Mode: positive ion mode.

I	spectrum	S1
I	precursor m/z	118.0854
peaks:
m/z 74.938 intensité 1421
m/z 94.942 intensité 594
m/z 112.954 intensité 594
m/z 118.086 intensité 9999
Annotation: Composition C5H12NO2+; not identified further. A better scan would help confirm this. It comes off at 12.8 min.

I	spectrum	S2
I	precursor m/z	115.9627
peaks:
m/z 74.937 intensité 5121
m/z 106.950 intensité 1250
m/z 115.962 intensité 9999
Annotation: Reads as inorganic or metal-containing ion. A better scan would help confirm this. Confidence 0.77. It comes off at 12.9 min.

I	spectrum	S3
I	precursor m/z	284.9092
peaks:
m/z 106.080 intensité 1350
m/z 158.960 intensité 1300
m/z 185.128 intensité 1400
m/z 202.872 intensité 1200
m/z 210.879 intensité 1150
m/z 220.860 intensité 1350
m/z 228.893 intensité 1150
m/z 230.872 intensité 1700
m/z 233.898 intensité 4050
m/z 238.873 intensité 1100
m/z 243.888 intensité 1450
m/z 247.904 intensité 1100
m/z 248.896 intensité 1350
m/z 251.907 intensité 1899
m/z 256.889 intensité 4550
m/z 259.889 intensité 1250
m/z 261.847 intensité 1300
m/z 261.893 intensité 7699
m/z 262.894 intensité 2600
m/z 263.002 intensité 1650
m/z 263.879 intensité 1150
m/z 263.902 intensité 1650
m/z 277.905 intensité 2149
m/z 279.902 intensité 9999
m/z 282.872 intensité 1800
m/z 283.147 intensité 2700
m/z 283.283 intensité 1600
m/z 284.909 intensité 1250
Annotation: Reads as inorganic or metal-containing ion. Confidence 0.65. It comes off at 13.0 min.

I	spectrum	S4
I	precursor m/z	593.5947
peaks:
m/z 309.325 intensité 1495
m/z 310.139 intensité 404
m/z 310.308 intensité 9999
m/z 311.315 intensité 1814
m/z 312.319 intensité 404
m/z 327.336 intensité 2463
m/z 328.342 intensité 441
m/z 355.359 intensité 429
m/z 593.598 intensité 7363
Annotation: Formula candidates: C38H77N2O2+ (score 0.18, explains 34%). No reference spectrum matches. It comes off at 13.0 min.

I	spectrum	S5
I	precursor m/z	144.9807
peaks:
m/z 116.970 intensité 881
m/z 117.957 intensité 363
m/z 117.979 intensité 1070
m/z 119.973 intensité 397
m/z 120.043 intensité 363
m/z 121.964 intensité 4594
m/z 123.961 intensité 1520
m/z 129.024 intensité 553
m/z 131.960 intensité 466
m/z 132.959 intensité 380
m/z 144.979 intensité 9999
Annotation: Reads as inorganic or metal-containing ion. Confidence 0.80. It comes off at 13.0 min.

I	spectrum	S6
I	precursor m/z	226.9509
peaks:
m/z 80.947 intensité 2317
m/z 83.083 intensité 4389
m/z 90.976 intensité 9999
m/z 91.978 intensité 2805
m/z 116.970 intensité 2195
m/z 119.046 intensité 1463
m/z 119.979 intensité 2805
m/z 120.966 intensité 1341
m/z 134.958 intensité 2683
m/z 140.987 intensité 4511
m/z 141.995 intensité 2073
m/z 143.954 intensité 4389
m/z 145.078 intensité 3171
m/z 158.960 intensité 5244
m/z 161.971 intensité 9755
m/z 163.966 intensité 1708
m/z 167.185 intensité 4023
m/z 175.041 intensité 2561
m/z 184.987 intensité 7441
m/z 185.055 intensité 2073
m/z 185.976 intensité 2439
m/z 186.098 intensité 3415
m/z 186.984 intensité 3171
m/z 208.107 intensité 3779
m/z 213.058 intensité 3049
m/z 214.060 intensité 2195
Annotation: Reads as inorganic or metal-containing ion. A better scan would help confirm this. Confidence 0.72. It comes off at 13.3 min.

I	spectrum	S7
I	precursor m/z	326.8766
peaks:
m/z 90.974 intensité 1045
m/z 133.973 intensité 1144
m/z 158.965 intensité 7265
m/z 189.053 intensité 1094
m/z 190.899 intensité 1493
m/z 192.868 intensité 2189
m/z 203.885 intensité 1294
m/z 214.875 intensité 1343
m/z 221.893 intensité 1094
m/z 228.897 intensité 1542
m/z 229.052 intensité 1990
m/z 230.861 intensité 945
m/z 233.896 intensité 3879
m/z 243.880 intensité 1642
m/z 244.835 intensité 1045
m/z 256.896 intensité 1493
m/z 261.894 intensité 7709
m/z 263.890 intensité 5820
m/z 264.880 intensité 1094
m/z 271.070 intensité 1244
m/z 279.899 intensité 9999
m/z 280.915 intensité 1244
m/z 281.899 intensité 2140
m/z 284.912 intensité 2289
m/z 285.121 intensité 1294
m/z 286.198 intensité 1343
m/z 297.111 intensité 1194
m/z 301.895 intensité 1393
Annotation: Reads as inorganic or metal-containing ion. Confidence 0.65. It comes off at 13.3 min.

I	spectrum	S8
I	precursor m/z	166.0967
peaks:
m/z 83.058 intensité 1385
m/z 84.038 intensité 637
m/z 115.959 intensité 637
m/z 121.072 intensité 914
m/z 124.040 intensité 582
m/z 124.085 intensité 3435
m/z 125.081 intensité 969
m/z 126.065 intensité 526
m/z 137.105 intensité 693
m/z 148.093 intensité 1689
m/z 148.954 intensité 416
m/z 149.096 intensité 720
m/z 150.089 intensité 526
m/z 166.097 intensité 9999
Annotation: Composition C8H12N3O+; not identified further. A better scan would help confirm this. It comes off at 13.3 min.

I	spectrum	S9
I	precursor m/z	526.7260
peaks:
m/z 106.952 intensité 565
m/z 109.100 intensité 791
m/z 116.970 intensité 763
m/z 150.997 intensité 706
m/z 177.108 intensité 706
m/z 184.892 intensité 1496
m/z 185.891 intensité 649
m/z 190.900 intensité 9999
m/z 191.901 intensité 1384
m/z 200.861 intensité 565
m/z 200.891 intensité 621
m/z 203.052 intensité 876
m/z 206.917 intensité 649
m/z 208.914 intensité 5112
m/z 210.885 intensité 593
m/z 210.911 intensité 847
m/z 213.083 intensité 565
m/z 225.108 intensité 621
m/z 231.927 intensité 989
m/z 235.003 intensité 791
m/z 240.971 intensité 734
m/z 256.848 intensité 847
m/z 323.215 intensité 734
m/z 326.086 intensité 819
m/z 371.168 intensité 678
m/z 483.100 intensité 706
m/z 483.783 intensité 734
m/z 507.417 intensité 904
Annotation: Reads as inorganic or metal-containing ion. Confidence 0.65. It comes off at 13.4 min.

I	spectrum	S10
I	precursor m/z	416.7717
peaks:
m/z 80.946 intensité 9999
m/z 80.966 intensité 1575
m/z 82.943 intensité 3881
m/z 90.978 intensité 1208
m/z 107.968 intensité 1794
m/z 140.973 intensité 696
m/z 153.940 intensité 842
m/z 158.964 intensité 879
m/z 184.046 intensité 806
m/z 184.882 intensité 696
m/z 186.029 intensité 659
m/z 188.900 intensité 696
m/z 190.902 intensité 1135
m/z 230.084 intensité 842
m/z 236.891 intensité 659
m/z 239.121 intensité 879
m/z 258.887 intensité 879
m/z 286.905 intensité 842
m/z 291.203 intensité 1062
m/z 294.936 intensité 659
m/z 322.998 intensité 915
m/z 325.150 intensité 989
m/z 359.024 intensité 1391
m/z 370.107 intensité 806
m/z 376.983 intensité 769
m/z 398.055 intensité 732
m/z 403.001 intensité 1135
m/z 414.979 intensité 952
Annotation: Reads as inorganic or metal-containing ion. Confidence 0.65. It comes off at 13.4 min.

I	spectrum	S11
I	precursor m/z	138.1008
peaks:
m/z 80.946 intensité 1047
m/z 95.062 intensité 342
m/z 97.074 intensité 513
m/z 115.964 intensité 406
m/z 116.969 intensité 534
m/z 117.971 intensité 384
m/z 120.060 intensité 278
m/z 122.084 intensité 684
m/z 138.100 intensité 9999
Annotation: Best ion formula, uncertain: C7H12N3+. It comes off at 13.5 min.

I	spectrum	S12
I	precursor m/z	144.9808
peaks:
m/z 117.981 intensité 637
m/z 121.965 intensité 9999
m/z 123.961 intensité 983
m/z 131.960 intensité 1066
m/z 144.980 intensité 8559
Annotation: Reads as inorganic or metal-containing ion. Confidence 0.80. It comes off at 13.6 min.

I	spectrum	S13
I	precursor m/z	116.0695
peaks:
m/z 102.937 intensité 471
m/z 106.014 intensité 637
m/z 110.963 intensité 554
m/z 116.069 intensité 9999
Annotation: Best ion formula, uncertain: C5H10NO2+. It comes off at 13.6 min.

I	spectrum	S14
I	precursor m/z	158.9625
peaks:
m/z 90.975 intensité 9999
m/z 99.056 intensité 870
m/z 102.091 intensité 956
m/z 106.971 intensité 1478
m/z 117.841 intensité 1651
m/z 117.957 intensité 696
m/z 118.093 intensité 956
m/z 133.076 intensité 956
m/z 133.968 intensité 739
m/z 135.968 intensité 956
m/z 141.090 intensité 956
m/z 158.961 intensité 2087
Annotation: Reads as inorganic or metal-containing ion. Confidence 0.80. It comes off at 13.7 min.

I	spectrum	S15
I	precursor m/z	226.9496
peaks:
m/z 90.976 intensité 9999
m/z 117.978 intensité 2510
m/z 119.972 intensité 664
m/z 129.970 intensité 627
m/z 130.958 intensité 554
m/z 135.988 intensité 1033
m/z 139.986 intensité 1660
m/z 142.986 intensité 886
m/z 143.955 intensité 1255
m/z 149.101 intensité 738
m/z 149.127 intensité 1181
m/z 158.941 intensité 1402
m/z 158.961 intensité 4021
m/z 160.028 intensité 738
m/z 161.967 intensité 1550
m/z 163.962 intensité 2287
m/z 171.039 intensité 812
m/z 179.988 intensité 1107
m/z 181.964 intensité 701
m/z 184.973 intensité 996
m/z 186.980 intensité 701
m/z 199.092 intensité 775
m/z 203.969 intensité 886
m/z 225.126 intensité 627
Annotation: Reads as inorganic or metal-containing ion. Confidence 0.65. It comes off at 13.7 min.

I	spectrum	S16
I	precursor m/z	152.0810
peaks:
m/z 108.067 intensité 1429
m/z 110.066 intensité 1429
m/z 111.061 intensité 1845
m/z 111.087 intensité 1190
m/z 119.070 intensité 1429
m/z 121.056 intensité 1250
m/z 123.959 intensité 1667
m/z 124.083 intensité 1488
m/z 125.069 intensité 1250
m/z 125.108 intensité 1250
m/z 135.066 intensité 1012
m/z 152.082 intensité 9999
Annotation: Ion C7H10N3O+, likely [M+H]+ of C7H9N3O; structure open. It comes off at 13.7 min.

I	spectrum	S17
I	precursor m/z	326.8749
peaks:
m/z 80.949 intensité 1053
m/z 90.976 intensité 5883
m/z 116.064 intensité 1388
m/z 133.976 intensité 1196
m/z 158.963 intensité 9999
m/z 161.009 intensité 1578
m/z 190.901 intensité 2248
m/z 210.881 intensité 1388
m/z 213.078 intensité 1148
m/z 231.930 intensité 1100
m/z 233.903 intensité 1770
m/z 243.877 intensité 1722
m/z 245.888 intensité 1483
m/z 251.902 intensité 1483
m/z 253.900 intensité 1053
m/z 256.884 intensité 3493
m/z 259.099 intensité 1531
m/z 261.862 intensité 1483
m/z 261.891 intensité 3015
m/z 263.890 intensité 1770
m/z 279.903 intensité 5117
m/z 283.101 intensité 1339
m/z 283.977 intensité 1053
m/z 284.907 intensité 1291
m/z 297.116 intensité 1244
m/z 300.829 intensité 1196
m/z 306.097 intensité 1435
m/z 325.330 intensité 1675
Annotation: Reads as inorganic or metal-containing ion. Confidence 0.65. It comes off at 13.8 min.

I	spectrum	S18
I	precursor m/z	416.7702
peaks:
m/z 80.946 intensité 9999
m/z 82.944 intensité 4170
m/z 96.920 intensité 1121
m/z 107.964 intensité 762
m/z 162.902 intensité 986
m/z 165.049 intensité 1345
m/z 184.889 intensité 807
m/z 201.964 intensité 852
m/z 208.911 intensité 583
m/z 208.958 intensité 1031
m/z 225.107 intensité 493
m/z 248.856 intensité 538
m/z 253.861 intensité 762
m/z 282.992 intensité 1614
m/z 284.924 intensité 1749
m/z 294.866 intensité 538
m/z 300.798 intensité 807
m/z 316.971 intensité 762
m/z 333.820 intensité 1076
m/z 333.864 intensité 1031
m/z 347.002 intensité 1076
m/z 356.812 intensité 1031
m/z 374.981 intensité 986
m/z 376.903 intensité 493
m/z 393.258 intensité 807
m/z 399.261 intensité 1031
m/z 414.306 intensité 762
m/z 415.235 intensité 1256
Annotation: Reads as inorganic or metal-containing ion. Confidence 0.65. It comes off at 14.0 min.

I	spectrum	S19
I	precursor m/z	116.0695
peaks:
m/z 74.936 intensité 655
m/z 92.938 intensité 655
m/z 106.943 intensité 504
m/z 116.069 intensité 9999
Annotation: Composition C5H10NO2+; not identified further. A better scan would help confirm this. It comes off at 14.0 min.

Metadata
Source: Citrus sinensis
Acquired on: maXis 4G
Study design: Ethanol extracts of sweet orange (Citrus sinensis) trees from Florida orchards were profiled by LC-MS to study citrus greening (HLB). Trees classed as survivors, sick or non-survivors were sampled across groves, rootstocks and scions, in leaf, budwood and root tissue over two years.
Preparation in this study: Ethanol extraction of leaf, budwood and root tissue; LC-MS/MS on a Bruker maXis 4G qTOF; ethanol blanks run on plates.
Run details: setting: orchard grove; extract: ethanol; strain: Parson Brown scion; disease rating: 3; material: Budwood; genotype: rootstock Sour Orange; health: Sick
Study: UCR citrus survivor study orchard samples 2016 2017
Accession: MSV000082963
